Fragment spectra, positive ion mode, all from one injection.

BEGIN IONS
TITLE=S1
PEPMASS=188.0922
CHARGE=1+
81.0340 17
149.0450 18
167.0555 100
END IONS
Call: Reads as siloxane background ion. Retention 70 s.

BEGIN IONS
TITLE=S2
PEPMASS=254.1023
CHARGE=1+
81.0341 100 C5H5O+
108.0446 29 C6H6NO+
134.0601 13 C8H8NO+
138.0551 13 C7H8NO2+
146.0600 11 C9H8NO+
148.0755 11 C9H10NO+
160.0754 16 C10H10NO+ (C2H6O4 lost)
162.0545 11 C9H8NO2+ (C3H8O3 lost)
162.0917 12 C10H12NO+ (C2H4O4 lost)
164.0707 36 C9H10NO2+ (C3H6O3 lost)
172.0757 29 C11H10NO+ (CH6O4 lost)
188.0706 65 C11H10NO2+ (CH6O3 lost)
190.0862 29 C11H12NO2+ (CH2O2 + H2O lost)
206.0807 35
208.0971 11 C11H14NO3+ (CH2O2 lost)
218.0807 18
218.8111 26
236.0911 19
END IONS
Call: Likely formula C12H15NO5 ([M+H]+, ion C12H16NO5+). Retention 70 s.
Structure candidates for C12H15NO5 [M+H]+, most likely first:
  0.27 O=Cc1ccc2n1CC1(CC(O)C(CO)O1)OC2
  0.15 O=Cc1ccc2n1CC1(CC(O)C(O)CO1)OC2
  0.05 O=Cc1ccc2n1CC1(CC2)OC(O)C(CO)O1
  0.53 something else

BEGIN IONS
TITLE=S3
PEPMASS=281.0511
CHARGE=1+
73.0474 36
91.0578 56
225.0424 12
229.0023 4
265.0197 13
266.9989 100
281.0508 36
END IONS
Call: Reads as siloxane background ion. Retention 71 s.

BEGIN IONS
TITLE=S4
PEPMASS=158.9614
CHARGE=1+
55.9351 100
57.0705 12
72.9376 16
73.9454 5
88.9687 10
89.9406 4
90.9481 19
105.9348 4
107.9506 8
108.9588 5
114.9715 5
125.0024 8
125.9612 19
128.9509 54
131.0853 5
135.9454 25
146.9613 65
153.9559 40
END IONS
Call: Reads as inorganic or metal-containing ion. Retention 71 s.

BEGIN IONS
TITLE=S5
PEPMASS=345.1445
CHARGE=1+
97.0287 8 C5H5O2+
127.0390 5 C6H7O3+
169.0760 100 C11H9N2+
313.1180 57
345.1446 93 C18H21N2O5+ (precursor)
END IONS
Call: Likely formula C18H20N2O5 ([M+H]+, ion C18H21N2O5+). Retention 72 s.

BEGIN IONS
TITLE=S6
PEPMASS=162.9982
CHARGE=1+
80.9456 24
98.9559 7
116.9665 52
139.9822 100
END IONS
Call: Reads as inorganic or metal-containing ion. Retention 73 s.

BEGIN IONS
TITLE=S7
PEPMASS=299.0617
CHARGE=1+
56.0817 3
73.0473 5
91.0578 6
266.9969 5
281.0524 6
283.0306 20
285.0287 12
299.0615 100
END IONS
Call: Reads as metal adduct ion. Retention 74 s.

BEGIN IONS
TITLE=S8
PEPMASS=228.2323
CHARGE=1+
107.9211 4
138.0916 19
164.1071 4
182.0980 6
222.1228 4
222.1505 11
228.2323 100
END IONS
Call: Ion formula probably C14H30NO+. A better scan would help confirm this. Retention 74 s.

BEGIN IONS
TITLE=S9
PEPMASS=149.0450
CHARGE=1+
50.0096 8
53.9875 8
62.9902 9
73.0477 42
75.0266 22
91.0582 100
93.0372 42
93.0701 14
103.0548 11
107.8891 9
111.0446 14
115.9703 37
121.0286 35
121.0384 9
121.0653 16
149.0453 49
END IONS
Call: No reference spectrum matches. No confident formula. Low-mass fragments fit 111.0446 C6H7O2+. Retention 75 s.

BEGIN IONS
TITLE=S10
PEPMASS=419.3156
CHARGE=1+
57.0706 50 C4H9+
71.0862 100 C5H11+
85.1017 49 C6H13+
149.0235 83 C8H5O3+
324.0461 4
END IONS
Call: Likely formula C26H42O4 ([M+H]+, ion C26H43O4+). Retention 75 s.
Structure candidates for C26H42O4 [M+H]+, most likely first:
  0.30 Diisononyl phthalate, CC(C)CCCCCCOC(=O)c1ccccc1C(=O)OCCCCCCC(C)C
  0.05 Bis(3,5,5-trimethylhexyl) phthalate, CC(CCOC(=O)c1ccccc1C(=O)OCCC(C)CC(C)(C)C)CC(C)(C)C
  0.03 bis(2,4-dimethylheptyl) benzene-1,2-dicarboxylate, CCCC(C)CC(C)COC(=O)c1ccccc1C(=O)OCC(C)CC(C)CCC
  0.62 something else

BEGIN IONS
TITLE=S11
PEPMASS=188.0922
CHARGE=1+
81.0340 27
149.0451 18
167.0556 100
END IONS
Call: Reads as siloxane background ion. Retention 75 s.

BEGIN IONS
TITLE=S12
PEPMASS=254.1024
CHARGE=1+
81.0341 100 C5H5O+
94.0657 10 C6H8N+
108.0447 25 C6H6NO+
134.0600 10 C8H8NO+
136.0758 10 C8H10NO+
138.0551 9 C7H8NO2+
148.0756 9 C9H10NO+
160.0759 15 C10H10NO+ (C2H6O4 lost)
162.0543 13
164.0705 24 C9H10NO2+ (C3H6O3 lost)
172.0759 27 C11H10NO+ (CH6O4 lost)
188.0705 63 C11H10NO2+ (CH6O3 lost)
190.0866 22 C11H12NO2+ (CH2O2 + H2O lost)
200.0713 10 C12H10NO2+ (3 H2O lost)
206.0812 28 C11H12NO3+ (CH4O2 lost)
208.0965 9 C11H14NO3+ (CH2O2 lost)
218.0808 19 C12H12NO3+ (2 H2O lost)
218.7915 11
END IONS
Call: Likely formula C12H15NO5 ([M+H]+, ion C12H16NO5+). Retention 76 s.
Structure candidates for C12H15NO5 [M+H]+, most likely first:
  0.27 O=Cc1ccc2n1CC1(CC(O)C(CO)O1)OC2
  0.15 O=Cc1ccc2n1CC1(CC(O)C(O)CO1)OC2
  0.05 O=Cc1ccc2n1CC1(CC2)OC(O)C(CO)O1
  0.53 something else

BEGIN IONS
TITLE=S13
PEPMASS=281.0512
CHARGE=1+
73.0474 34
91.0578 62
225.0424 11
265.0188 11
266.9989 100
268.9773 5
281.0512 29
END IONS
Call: Reads as siloxane background ion. Retention 76 s.

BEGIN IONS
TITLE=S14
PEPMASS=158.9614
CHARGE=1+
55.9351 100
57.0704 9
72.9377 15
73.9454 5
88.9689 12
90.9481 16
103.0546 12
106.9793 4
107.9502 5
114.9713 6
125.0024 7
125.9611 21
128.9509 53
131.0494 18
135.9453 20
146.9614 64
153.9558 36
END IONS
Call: Reads as inorganic or metal-containing ion. Retention 76 s.

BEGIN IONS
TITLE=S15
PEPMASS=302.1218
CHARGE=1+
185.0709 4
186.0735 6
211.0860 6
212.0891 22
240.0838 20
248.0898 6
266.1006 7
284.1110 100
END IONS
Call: Ion formula probably C16H17N2O4+. The selected precursor is its M+1 isotope peak. Retention 77 s.

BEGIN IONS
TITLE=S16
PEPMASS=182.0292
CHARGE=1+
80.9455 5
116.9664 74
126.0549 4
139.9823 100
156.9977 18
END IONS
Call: Reads as inorganic or metal-containing ion. Retention 77 s.

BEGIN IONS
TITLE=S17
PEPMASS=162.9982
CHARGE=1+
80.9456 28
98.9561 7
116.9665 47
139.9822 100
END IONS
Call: Reads as inorganic or metal-containing ion. Retention 78 s.

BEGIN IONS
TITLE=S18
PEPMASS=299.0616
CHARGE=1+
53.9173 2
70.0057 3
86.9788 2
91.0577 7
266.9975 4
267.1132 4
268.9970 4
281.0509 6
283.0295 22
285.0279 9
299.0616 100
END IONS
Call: Reads as metal adduct ion. Retention 79 s.

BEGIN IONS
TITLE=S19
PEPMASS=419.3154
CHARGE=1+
57.0705 51 C4H9+
66.9010 5
71.0862 100 C5H11+
79.9698 5
80.9552 5
85.1017 42 C6H13+
88.1113 5
97.0412 4
111.9064 5
131.8928 6
149.0234 99 C8H5O3+
153.0139 6
END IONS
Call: Likely formula C26H42O4 ([M+H]+, ion C26H43O4+). Class: Benzene and substituted derivatives. Retention 80 s.
Structure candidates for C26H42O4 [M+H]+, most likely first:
  0.30 Diisononyl phthalate, CC(C)CCCCCCOC(=O)c1ccccc1C(=O)OCCCCCCC(C)C
  0.05 Bis(3,5,5-trimethylhexyl) phthalate, CC(CCOC(=O)c1ccccc1C(=O)OCCC(C)CC(C)(C)C)CC(C)(C)C
  0.03 bis(2,4-dimethylheptyl) benzene-1,2-dicarboxylate, CCCC(C)CC(C)COC(=O)c1ccccc1C(=O)OCC(C)CC(C)CCC
  0.62 something else

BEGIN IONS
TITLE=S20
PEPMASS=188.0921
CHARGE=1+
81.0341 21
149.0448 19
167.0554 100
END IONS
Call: Reads as siloxane background ion. Retention 80 s.

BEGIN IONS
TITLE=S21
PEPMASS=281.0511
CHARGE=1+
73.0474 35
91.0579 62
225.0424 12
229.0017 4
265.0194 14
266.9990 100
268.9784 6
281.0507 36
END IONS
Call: Reads as siloxane background ion. Retention 82 s.

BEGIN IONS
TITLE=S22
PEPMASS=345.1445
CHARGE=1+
71.0496 4 C4H7O+
97.0287 9 C5H5O2+
169.0760 100 C11H9N2+
313.1179 61
345.1443 90 C18H21N2O5+ (precursor)
END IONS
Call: Likely formula C18H20N2O5 ([M+H]+, ion C18H21N2O5+). Retention 82 s.

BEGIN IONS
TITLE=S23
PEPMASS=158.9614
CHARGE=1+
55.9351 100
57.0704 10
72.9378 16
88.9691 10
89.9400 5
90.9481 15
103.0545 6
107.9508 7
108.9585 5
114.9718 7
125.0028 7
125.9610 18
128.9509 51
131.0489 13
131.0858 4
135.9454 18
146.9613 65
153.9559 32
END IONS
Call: Reads as inorganic or metal-containing ion. Retention 82 s.

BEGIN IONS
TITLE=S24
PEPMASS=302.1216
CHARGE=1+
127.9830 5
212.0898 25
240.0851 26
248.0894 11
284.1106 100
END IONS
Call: Ion formula probably C16H17N2O4+. The selected precursor is its M+1 isotope peak. Retention 82 s.

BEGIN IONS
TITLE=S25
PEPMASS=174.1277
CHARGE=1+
50.9392 3
79.8918 3
86.0970 6 C5H12N+ (C7H4 lost)
88.0219 5
118.0651 8 C8H8N+ (C4H8 lost)
132.0809 26 C9H10N+ (C3H6 lost)
158.0962 3 C11H12N+ (CH4 lost)
159.1041 10 C11H13N+•
174.1278 100 C12H16N+ (precursor)
END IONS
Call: [M+H]+ of C12H15N, probably 2,2,4-Trimethyl-1,2-dihydroquinoline, CC1=CC(C)(C)Nc2ccccc21. Retention 82 s.
Structure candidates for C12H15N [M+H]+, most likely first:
  0.79 2,2,4-Trimethyl-1,2-dihydroquinoline, CC1=CC(C)(C)Nc2ccccc21
  0.21 something else

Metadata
Organisms in the study include: Botrytis cinerea, Bacillus subtilis
Acquired on: Q Exactive HF
Method: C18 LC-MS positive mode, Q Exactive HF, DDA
Title: Botrytis-Bacillus - Interaction
